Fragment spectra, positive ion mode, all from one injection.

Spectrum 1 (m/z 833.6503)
Big peaks (above 40% of base peak): m/z 650.5858
Mid-size peaks (10-40%): m/z 146.9821 [C2H5NaO4P+], 774.5780 [C44H82NNaO6P+]
Result: C47H91N2NaO6P+; most likely C47H91N2O6P as [M+Na]+. No structure assigned. Confidence 0.82. It comes off at 1343 s.

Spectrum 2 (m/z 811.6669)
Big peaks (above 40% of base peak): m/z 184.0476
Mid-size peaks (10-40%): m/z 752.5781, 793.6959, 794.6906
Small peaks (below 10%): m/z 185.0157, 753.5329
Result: Best ion formula, uncertain: C47H92N2O6P+. A better scan would help confirm this. It comes off at 1330 s.

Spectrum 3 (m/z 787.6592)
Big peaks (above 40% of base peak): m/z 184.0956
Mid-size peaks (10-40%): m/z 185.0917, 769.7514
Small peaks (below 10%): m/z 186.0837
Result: Best ion formula, uncertain: C45H90N2O6P+. What was isolated is the M+2 isotope of that ion. It comes off at 1345 s.

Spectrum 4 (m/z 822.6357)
Big peaks (above 40% of base peak): m/z 184.0643
Mid-size peaks (10-40%): m/z 763.5793
Small peaks (below 10%): m/z 681.5959 [C42H82O4P+], 762.6208, 793.3297
Result: Best ion formula, uncertain: C48H89NO7P+. A better scan would help confirm this. Confidence 0.71. It comes off at 1341 s.

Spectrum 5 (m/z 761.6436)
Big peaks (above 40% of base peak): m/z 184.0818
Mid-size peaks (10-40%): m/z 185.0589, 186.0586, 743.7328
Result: Best ion formula, uncertain: C43H88N2O6P+. What was isolated is the M+2 isotope of that ion. It comes off at 1325 s.

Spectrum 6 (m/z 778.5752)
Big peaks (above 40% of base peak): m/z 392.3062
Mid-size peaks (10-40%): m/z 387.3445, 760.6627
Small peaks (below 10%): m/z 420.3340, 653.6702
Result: Ion formula C45H81NO7P+; adduct and structure open. A better scan would help confirm this. Confidence 0.98. It comes off at 1346 s.

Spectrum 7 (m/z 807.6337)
Big peaks (above 40% of base peak): m/z 624.5692
Mid-size peaks (10-40%): m/z 146.9820 [C2H5NaO4P+], 748.5624 [C42H80NNaO6P+]
Result: A weak lead: SM 40:2;O2, C45H89N2O6P, [M+Na]+. Confidence 0.51. It comes off at 1339 s.

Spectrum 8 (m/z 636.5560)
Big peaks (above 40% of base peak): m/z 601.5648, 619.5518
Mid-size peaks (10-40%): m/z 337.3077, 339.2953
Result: Reads as inorganic or metal-containing ion. Confidence 0.80. It comes off at 1350 s.

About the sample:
Species: Homo sapiens
Mass spectrometer: LTQ Velos ETD
Method: LC-MS/MS lipidomics positive mode
Clinical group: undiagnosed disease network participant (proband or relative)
Material: blood plasma
Dataset: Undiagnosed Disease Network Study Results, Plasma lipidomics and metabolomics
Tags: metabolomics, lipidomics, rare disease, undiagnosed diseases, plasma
